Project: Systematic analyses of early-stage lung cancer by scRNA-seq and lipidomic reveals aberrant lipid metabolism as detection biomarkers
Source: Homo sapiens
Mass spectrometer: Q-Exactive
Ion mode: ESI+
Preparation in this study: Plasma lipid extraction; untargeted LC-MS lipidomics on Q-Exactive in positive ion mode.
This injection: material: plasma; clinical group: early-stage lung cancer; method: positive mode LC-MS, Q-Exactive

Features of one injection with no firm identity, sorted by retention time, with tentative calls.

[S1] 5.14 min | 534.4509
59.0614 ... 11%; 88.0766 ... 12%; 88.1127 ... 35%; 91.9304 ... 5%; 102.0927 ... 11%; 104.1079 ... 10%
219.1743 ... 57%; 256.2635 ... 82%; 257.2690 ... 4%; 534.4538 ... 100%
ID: Ion formula probably C33H60NO4+. (p = 0.52).
Structure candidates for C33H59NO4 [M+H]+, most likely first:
  CCCCCCCCCCCCN(CCO)CCOC(=O)CCc1cc(C(C)(C)C)c(O)c(C(C)(C)C)c1 (in silico) 0.13
  other 0.87
Peak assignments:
  88.0766 C4H10NO+
  88.1127 C5H14N+
  102.0927 C5H12NO+
  104.1079 C5H14NO+
  219.1743 C15H23O+
  256.2635 C16H34NO+
  534.4538 precursor

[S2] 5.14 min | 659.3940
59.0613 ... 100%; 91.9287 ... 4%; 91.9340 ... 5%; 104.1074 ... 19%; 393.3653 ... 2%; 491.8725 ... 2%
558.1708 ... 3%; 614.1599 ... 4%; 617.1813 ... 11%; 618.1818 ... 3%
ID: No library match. No confident formula. Fragments with one fitting formula: 104.1074 C5H14NO+, 59.0613 C2H7N2+.

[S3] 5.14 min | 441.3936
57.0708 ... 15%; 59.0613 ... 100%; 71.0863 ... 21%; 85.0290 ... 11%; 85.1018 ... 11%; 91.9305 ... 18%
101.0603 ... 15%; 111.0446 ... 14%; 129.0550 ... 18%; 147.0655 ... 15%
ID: Likely formula C27H52O4 ([M+H]+, ion C27H53O4+). Class: Fatty Acyls. (p = 0.87).
Structure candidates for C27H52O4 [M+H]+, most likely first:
  CCCCCCCCCCCCCOC(=O)CCCCC(=O)OCCCCCCCC (in silico) 0.14
  other 0.86
Peak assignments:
  57.0708 C4H9+
  71.0863 C5H11+
  85.0290 C4H5O2+
  85.1018 C6H13+
  101.0603 C5H9O2+
  111.0446 C6H7O2+
  129.0550 C6H9O3+
  147.0655 C6H11O4+

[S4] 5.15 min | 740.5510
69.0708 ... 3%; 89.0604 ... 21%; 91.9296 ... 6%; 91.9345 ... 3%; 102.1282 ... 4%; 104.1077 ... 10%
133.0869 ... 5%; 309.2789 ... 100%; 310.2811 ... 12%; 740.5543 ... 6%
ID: Likely formula C38H74O12 ([M+NH4]+, ion C38H78NO12+). (p = 0.75).
Structure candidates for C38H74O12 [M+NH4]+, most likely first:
  CCCCCCCCC=CCCCCCCCC(=O)OCCOCCOCCOCCOCCOCCOCCOCCOCCOCCO (in silico) 0.22
  other 0.78
Peak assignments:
  89.0604 C4H9O2+
  133.0869 C6H13O3+
  309.2789 C20H37O2+
  740.5543 precursor

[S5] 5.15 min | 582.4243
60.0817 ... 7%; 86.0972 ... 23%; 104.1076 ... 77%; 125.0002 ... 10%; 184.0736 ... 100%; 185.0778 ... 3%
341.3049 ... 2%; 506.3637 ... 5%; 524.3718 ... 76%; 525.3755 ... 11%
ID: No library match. No confident formula. Fragments with one fitting formula: 104.1076 C5H14NO+, 86.0972 C5H12N+, 60.0817 C3H10N+.

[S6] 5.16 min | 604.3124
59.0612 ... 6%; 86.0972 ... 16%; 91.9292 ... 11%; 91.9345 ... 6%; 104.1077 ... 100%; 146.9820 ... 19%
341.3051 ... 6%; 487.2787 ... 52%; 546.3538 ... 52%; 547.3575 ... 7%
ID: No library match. No confident formula. Fragments with one fitting formula: 104.1077 C5H14NO+, 86.0972 C5H12N+, 59.0612 C2H7N2+.

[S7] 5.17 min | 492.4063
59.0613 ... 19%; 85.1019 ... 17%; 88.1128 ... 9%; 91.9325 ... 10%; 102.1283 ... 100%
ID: Ion formula probably C30H54NO4+. (p = 0.65).
Peak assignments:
  85.1019 C6H13+
  88.1128 C5H14N+
  102.1283 C6H16N+

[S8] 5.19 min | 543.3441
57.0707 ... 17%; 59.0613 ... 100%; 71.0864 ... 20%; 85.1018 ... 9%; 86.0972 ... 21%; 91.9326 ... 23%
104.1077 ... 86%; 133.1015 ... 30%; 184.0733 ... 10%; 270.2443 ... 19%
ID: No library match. Ranked ion formulas (unconfirmed): C31H47N2O6+ (80% of fragment height). Fragments with one fitting formula: 133.1015 C10H13+, 104.1077 C5H14NO+, 86.0972 C5H12N+, 85.1018 C6H13+, 71.0864 C5H11+, 59.0613 C2H7N2+, 57.0707 C4H9+.

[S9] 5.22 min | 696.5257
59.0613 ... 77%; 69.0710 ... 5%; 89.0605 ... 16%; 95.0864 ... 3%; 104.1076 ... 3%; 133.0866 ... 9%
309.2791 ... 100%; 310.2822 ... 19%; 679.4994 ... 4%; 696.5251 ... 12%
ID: [M+NH4]+ of C36H70O11; a weak lead is CCCCCCCCC=CCCCCCCCC(=O)OCCOCCOCCOCCOCCOCCOCCOCCOCCO or something close to it. Class: Fatty Acyls. (p = 0.57).
Structure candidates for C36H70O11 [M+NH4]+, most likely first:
  CCCCCCCCC=CCCCCCCCC(=O)OCCOCCOCCOCCOCCOCCOCCOCCOCCO 0.57
  other 0.43
Peak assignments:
  69.0710 C5H9+
  89.0605 C4H9O2+
  133.0866 C6H13O3+
  309.2791 C20H37O2+
  679.4994 C36H71O11+ (loss of NH3)
  696.5251 precursor

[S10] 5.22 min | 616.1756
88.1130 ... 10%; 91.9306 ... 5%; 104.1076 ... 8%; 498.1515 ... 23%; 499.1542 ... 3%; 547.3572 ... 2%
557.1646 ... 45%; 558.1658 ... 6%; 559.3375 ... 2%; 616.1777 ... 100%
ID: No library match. No confident formula. Fragments with one fitting formula: 104.1076 C5H14NO+, 88.1130 C5H14N+.

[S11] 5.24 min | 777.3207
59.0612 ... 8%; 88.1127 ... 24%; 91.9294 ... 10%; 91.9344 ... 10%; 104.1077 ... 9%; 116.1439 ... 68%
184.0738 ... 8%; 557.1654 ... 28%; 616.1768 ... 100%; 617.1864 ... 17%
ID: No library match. No confident formula. Fragments with one fitting formula: 116.1439 C7H18N+, 104.1077 C5H14NO+, 88.1127 C5H14N+, 59.0612 C2H7N2+.

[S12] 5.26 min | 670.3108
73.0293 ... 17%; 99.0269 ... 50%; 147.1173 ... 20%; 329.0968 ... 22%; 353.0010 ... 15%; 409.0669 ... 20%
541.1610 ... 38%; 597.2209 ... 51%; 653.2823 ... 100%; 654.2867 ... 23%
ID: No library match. Ranked ion formulas (unconfirmed): C36H43F3N3O6+ (89% of fragment height). Fragments with one fitting formula: 147.1173 C11H15+, 73.0293 C3H5O2+.

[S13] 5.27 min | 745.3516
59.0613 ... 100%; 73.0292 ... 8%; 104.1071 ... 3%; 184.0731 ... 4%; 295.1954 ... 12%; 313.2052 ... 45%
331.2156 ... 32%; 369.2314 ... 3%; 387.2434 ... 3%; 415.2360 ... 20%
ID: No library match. No confident formula. Fragments with one fitting formula: 73.0292 C3H5O2+, 59.0613 C2H7N2+.

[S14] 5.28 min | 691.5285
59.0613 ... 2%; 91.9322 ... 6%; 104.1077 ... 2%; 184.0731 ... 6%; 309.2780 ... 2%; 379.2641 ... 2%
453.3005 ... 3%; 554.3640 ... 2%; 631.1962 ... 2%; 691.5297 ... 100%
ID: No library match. No confident formula. Fragments with one fitting formula: 104.1077 C5H14NO+, 59.0613 C2H7N2+.

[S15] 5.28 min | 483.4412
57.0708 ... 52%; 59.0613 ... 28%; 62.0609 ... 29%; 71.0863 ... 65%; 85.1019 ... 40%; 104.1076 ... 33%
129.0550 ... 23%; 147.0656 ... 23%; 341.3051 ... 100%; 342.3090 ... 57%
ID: Likely formula C30H58O4 ([M+H]+, ion C30H59O4+). Class: Fatty Acyls. This scan alone may not settle the call. (p = 0.71).
Peak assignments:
  57.0708 C4H9+
  71.0863 C5H11+
  85.1019 C6H13+
  129.0550 C6H9O3+
  147.0656 C6H11O4+
  341.3051 C21H41O3+

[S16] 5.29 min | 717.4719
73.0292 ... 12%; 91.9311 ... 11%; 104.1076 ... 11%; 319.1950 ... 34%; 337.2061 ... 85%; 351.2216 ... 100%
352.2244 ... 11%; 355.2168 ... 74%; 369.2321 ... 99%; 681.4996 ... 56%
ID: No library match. No confident formula. Precursor loses HCl to 681.4996. Fragments with one fitting formula: 104.1076 C5H14NO+, 73.0292 C3H5O2+.

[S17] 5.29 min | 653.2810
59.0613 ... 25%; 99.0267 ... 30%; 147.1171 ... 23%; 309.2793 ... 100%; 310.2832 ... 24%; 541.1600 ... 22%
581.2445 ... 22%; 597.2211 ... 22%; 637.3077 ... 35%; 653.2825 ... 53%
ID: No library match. No confident formula. Precursor loses C4H8 to 597.2211. Fragments with one fitting formula: 147.1171 C11H15+, 59.0613 C2H7N2+.

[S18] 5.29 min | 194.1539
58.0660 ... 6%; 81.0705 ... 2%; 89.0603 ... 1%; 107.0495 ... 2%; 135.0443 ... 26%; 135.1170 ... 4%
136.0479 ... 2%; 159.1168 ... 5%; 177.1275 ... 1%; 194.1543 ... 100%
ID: Likely formula C12H19NO ([M+H]+, ion C12H20NO+).

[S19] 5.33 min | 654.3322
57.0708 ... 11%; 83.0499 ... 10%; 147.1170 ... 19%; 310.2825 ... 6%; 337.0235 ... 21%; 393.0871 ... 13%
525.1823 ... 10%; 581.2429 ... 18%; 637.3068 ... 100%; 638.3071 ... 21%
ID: Ion formula probably C33H54NO8P2+. (p = 0.74).
Peak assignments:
  57.0708 C4H9+
  83.0499 C5H7O+
  147.1170 C11H15+
  393.0871 C15H23O8P2+
  525.1823 C25H35O8P2+
  581.2429 C29H43O8P2+ (loss of C4H11N)
  637.3068 C33H51O8P2+ (loss of NH3)
  638.3071 C32H50NO8P2+ (loss of CH4)

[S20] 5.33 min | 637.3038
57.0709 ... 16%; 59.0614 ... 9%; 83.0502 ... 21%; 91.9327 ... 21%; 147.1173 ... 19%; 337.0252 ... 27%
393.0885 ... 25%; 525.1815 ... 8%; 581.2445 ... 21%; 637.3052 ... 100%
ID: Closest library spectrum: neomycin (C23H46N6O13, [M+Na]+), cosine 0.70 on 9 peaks; too weak to name it. No confident formula. Precursor loses C4H8 to 581.2445. Fragments with one fitting formula: 147.1173 C11H15+, 83.0502 C5H7O+, 59.0614 C2H7N2+, 57.0709 C4H9+.

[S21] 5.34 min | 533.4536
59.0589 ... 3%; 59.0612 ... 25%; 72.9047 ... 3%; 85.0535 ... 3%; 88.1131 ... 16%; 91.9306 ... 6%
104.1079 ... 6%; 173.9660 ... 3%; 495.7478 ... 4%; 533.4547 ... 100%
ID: The ion is C32H62NaO4+. This ion alone may not settle the call.

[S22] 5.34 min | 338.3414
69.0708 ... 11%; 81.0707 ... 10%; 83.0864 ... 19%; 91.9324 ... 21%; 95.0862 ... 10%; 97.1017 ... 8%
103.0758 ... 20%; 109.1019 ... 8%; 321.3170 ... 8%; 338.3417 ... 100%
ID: Likely formula C22H43NO ([M+H]+, ion C22H44NO+). (p = 0.81).
Peak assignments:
  69.0708 C5H9+
  81.0707 C6H9+
  83.0864 C6H11+
  95.0862 C7H11+
  97.1017 C7H13+
  109.1019 C8H13+
  321.3170 C22H41O+ (loss of NH3)
  338.3417 precursor

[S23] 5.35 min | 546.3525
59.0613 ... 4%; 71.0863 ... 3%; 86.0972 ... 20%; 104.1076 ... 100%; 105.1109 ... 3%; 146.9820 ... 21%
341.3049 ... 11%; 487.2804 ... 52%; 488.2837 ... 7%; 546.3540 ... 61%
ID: Likely formula C26H54NO7P ([M+Na]+, ion C26H54NNaO7P+). Class: Glycerophospholipids. (p = 0.99).
Peak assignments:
  86.0972 C5H12N+
  104.1076 C5H14NO+
  146.9820 C2H5NaO4P+
  341.3049 C21H41O3+
  487.2804 C23H45NaO7P+ (loss of C3H9N)
  546.3540 precursor

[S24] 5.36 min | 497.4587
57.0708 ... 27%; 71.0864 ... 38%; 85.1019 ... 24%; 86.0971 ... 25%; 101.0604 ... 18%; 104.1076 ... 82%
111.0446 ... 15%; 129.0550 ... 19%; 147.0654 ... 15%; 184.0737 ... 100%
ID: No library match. No confident formula. Fragments with one fitting formula: 104.1076 C5H14NO+, 86.0971 C5H12N+, 85.1019 C6H13+, 71.0864 C5H11+, 57.0708 C4H9+.

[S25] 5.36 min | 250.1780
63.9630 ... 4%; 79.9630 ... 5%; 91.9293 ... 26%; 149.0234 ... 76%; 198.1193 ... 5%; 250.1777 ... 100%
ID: The ion is C13H25NNaO2+. This ion alone may not settle the call. Some main peaks are unassigned, so the spectrum may be mixed.

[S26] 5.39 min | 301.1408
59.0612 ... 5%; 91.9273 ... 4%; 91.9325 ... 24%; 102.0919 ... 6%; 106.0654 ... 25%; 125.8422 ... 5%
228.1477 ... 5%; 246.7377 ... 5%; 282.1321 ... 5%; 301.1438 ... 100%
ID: Ion formula probably C16H22NaO4+. May be an in-source fragment.

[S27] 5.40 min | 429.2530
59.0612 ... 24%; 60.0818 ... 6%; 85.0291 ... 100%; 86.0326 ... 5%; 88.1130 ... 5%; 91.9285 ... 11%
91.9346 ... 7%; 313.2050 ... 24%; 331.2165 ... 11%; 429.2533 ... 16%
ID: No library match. Ranked ion formulas (unconfirmed): C28H33N2O2+ (71% of fragment height). Fragments with one fitting formula: 88.1130 C5H14N+, 85.0291 C4H5O2+, 60.0818 C3H10N+, 59.0612 C2H7N2+.

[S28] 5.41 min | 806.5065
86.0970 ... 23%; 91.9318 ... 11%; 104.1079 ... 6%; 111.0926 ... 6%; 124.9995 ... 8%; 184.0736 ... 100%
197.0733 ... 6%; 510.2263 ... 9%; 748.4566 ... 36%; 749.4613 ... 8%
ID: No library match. No confident formula. Fragments with one fitting formula: 111.0926 C6H11N2+, 104.1079 C5H14NO+, 86.0970 C5H12N+.

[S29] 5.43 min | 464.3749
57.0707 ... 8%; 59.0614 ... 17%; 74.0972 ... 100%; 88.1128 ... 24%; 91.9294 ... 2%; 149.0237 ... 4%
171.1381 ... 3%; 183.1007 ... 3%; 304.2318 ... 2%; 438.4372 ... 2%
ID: Ion formula probably C28H50NO4+. This scan alone may not settle the call. (p = 0.82).
Peak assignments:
  57.0707 C4H9+
  74.0972 C4H12N+
  88.1128 C5H14N+

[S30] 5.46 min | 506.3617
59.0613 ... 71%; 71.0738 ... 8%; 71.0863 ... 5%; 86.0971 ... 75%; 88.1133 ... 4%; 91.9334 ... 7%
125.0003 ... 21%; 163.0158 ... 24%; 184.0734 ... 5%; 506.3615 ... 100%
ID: Ion formula probably C26H53NO6P+. Class: Glycerophospholipids. This scan alone may not settle the call. (p = 0.82).
Peak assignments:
  71.0863 C5H11+
  86.0971 C5H12N+
  88.1133 C5H14N+
  125.0003 C2H6O4P+
  163.0158 C5H8O4P+
  506.3615 precursor

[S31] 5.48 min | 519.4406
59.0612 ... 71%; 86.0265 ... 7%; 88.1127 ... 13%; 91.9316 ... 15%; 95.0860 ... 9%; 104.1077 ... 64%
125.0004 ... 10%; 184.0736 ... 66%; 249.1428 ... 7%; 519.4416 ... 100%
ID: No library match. No confident formula. Fragments with one fitting formula: 104.1077 C5H14NO+, 95.0860 C7H11+, 88.1127 C5H14N+, 59.0612 C2H7N2+.

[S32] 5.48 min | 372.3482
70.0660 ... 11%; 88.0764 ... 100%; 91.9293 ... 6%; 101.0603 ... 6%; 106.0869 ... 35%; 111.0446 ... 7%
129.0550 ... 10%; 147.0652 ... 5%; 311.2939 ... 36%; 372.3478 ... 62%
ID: Ion formula probably C22H46NO3+. (p = 0.80).
Structure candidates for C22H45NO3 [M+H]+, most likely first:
  N,N-bis(2-hydroxyethyl)octadecanamide, CCCCCCCCCCCCCCCCCC(=O)N(CCO)CCO 0.14
  2-(2-hydroxyethylamino)ethyl octadecanoate, CCCCCCCCCCCCCCCCCC(=O)OCCNCCO 0.04
  other 0.82
Peak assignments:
  70.0660 C4H8N+
  88.0764 C4H10NO+
  101.0603 C5H9O2+
  106.0869 C4H12NO2+
  111.0446 C6H7O2+
  129.0550 C6H9O3+
  311.2939 C20H39O2+ (loss of C2H7NO)
  372.3478 precursor

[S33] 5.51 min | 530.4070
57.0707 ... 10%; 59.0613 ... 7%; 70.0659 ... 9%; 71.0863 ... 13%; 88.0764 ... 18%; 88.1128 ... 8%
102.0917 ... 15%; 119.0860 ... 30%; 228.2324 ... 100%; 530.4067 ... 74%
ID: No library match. No confident formula. Fragments with one fitting formula: 119.0860 C9H11+, 88.1128 C5H14N+, 88.0764 C4H10NO+, 71.0863 C5H11+, 70.0659 C4H8N+, 59.0613 C2H7N2+, 57.0707 C4H9+.

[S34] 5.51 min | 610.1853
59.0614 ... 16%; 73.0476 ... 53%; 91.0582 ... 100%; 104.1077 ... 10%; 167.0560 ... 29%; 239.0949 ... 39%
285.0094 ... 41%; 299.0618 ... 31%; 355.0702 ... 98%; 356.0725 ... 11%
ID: Reads as siloxane background ion. (p = 0.95)
